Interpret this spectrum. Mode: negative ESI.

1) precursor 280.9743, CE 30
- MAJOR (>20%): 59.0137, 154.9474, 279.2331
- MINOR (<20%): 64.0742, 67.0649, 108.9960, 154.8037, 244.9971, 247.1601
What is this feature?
Mass differences fit HCl to 244.9971. By mass alone: 59.0137 C2H3O2-. Retention 0.1 min.

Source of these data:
Species: Homo sapiens
Acquired on: Thermo Q Exactive Orbitrap
Study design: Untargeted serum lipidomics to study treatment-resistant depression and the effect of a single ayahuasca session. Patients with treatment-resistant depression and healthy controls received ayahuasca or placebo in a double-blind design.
Material: blood serum
Treatment: placebo
Clinical group: treatment-resistant depression
Run details: chromatography: Reversed phase; ACQUITY UPLC BEH C18 (50 x 2.1 mm, 1.7 µm)
Data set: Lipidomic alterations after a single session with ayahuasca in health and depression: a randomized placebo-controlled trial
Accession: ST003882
